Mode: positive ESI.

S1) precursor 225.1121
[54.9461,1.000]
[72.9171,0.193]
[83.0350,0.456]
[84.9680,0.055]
Ion formula C12H17O4+; adduct and structure open. A better scan would help confirm this. Much of the strong signal is not assigned to this ion. Retention time: 3456 s.

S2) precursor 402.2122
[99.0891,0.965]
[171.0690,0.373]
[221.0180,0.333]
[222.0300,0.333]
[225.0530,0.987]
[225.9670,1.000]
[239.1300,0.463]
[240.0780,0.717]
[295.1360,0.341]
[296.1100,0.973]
Reads as siloxane background ion. A better scan would help confirm this. Retention time: 3456 s.

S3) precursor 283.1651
[54.9901,0.139]
[56.9690,0.092]
[69.0630,0.043]
[83.0131,0.059] C4H3O2+
[83.9200,0.041]
[87.9940,0.611]
[88.9870,0.145] C2HO4+ (loss of C12H22N2)
[141.9980,1.000]
[143.0121,0.863]
[200.1100,0.046]
Ion formula probably C14H23N2O4+. A better scan would help confirm this. Retention time: 3456 s.
Structure candidates for C7H11NO2 [2M+H]+, most likely first: 24% 1-morpholin-4-ylprop-2-en-1-one, C=CC(=O)N1CCOCC1; 76% other

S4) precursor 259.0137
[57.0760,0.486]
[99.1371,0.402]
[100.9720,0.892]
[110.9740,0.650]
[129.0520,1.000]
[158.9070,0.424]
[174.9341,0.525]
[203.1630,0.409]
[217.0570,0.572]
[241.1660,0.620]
Unassigned. Retention time: 3457 s.

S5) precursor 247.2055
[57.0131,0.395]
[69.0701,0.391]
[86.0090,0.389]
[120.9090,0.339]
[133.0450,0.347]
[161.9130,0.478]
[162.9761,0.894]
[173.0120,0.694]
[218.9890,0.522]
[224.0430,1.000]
No confident match or formula. Retention time: 3457 s.

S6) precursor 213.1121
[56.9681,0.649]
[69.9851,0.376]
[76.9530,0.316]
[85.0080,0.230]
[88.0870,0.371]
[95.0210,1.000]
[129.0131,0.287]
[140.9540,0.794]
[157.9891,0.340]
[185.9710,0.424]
No annotation. Retention time: 3457 s.

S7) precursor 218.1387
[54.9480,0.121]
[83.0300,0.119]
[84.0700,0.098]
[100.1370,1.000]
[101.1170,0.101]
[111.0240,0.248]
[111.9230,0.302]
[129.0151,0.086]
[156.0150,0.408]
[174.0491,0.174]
Ion formula probably C10H20NO4+. Much of the strong signal is not assigned to this ion. Retention time: 3459 s.

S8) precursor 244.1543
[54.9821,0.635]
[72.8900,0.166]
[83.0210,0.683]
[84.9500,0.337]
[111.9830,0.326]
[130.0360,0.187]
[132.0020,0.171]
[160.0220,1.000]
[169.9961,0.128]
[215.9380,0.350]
Ion formula probably C12H22NO4+. Much of the strong signal is not assigned to this ion. Retention time: 3459 s.

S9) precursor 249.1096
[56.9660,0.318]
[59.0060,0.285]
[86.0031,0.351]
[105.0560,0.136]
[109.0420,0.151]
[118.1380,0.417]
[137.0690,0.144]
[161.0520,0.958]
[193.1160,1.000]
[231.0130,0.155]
Ion formula probably C12H18NaO4+. Another ion of the same compound would help confirm this. Much of the strong signal is not assigned to this ion. Retention time: 3459 s.

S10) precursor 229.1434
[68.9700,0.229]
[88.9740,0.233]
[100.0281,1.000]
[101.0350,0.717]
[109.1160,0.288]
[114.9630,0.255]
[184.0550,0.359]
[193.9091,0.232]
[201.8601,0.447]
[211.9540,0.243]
Ion formula probably C12H21O4+. Another ion of the same compound would help confirm this. Much of the strong signal is not assigned to this ion. Retention time: 3459 s.

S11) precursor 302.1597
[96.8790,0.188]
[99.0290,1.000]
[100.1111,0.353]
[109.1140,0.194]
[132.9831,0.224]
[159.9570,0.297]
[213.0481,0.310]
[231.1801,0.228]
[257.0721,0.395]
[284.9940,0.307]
Ion formula C14H24NO6+; adduct and structure open. A better scan would help confirm this. Much of the strong signal is not assigned to this ion. Retention time: 3459 s.

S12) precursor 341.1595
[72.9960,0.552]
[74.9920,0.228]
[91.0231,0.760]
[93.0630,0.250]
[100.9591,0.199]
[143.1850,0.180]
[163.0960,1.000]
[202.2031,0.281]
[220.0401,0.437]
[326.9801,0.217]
Unassigned. Retention time: 3459 s.

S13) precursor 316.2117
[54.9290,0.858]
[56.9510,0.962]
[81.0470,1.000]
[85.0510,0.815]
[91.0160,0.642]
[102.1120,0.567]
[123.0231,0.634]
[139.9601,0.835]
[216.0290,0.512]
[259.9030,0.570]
No confident match or formula. Retention time: 3460 s.

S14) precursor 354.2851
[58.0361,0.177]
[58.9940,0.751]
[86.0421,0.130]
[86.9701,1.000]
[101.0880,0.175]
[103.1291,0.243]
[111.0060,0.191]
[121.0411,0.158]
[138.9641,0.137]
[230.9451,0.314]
No annotation. Retention time: 3460 s.

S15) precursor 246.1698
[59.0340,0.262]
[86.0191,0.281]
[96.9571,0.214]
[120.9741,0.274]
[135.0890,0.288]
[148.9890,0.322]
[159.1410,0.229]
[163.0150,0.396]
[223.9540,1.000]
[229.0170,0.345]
Ion formula probably C12H24NO4+. Much of the strong signal is not assigned to this ion. Retention time: 3460 s.

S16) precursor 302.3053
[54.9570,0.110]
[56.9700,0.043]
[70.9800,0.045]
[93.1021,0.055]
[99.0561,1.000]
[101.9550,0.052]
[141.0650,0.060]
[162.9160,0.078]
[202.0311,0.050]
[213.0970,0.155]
Ion formula probably C18H40NO2+. Much of the strong signal is not assigned to this ion. Retention time: 3460 s.

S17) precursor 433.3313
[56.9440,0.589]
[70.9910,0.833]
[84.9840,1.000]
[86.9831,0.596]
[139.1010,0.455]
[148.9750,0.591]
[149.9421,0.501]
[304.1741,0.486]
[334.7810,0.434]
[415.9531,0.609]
Ion formula probably C27H45O4+. Much of the strong signal is not assigned to this ion. Retention time: 3460 s.

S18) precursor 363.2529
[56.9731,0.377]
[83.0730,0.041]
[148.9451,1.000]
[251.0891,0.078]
Ion formula probably C22H35O4+. Much of the strong signal is not assigned to this ion. Retention time: 3460 s.

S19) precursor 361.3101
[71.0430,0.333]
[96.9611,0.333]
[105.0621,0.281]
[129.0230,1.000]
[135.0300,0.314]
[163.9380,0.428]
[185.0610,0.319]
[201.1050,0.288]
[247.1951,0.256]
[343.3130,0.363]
Unassigned. Retention time: 3461 s.

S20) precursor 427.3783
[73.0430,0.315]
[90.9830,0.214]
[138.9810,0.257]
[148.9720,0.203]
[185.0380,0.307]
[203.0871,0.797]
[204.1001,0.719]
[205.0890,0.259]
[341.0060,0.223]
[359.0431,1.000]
Ion formula C26H51O4+; adduct and structure open. A better scan would help confirm this. Much of the strong signal is not assigned to this ion. Retention time: 3461 s.

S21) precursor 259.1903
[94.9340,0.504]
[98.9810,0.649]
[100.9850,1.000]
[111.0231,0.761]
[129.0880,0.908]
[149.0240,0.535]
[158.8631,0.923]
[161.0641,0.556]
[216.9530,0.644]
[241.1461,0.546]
Ion formula probably C14H27O4+. Much of the strong signal is not assigned to this ion. Retention time: 3461 s.

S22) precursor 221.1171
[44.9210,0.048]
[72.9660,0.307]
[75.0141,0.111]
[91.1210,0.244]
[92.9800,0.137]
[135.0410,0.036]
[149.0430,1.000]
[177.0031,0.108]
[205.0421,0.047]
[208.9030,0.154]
Ion formula C13H17O3+; adduct and structure open. Another ion of the same compound would help confirm this. Much of the strong signal is not assigned to this ion. Retention time: 3462 s.

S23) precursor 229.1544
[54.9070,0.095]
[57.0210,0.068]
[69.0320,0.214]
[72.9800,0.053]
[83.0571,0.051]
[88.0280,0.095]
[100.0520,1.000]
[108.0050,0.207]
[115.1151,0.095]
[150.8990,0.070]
Ion formula probably C11H21N2O3+. A better scan would help confirm this. Retention time: 3462 s.

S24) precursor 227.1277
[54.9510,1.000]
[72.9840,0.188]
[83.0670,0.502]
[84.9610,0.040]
Ion formula C12H19O4+; adduct and structure open. A better scan would help confirm this. Much of the strong signal is not assigned to this ion. Retention time: 3464 s.

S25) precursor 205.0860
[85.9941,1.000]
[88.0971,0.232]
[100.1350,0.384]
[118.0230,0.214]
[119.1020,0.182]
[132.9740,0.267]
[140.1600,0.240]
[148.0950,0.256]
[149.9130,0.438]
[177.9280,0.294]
Ion formula probably C12H13O3+. Much of the strong signal is not assigned to this ion. Retention time: 3464 s.

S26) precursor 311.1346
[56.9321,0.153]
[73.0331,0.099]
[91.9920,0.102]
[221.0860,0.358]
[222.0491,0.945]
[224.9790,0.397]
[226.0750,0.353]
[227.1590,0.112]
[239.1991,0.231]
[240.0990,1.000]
Reads as siloxane background ion. A better scan would help confirm this. Retention time: 3464 s.

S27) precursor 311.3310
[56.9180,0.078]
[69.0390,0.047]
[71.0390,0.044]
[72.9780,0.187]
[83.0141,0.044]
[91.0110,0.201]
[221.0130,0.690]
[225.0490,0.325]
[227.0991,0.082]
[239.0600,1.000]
Reads as siloxane background ion. A better scan would help confirm this. Retention time: 3464 s.

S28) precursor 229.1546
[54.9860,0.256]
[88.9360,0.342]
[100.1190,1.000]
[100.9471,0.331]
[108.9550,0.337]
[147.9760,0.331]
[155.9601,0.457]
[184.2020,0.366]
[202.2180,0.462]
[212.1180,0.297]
Ion formula probably C11H21N2O3+. A better scan would help confirm this. Much of the strong signal is not assigned to this ion. Retention time: 3464 s.

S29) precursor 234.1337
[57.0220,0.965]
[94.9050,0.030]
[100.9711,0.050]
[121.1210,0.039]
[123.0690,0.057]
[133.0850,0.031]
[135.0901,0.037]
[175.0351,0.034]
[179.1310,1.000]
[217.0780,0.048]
Ion formula probably C10H20NO5+. Another ion of the same compound would help confirm this. Much of the strong signal is not assigned to this ion. Retention time: 3464 s.

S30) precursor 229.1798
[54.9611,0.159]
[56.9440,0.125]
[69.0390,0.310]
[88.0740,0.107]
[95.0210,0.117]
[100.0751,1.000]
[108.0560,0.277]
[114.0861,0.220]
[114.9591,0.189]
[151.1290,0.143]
No annotation. Retention time: 3465 s.

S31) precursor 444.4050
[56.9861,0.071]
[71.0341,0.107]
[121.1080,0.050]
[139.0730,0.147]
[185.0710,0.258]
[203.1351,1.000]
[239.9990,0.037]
Ion formula C26H54NO4+; adduct and structure open. A better scan would help confirm this. Much of the strong signal is not assigned to this ion. Retention time: 3465 s.

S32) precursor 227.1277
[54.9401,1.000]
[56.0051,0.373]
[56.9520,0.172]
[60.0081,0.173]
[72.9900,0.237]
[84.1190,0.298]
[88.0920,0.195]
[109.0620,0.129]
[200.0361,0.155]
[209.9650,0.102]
Ion formula C12H19O4+; adduct and structure open. A better scan would help confirm this. Much of the strong signal is not assigned to this ion. Retention time: 3465 s.

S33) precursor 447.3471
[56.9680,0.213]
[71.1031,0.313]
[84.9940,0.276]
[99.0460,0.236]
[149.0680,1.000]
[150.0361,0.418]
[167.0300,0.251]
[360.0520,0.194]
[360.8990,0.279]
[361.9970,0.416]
Ion formula probably C28H47O4+. Much of the strong signal is not assigned to this ion. Retention time: 3465 s.

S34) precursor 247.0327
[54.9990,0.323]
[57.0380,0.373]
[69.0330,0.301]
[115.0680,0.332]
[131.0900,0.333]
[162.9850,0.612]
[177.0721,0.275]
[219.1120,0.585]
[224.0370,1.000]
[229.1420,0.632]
Unknown. Retention time: 3465 s.

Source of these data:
Organism or sample type: Homo sapiens
Instrument: Orbitrap Eclipse
Study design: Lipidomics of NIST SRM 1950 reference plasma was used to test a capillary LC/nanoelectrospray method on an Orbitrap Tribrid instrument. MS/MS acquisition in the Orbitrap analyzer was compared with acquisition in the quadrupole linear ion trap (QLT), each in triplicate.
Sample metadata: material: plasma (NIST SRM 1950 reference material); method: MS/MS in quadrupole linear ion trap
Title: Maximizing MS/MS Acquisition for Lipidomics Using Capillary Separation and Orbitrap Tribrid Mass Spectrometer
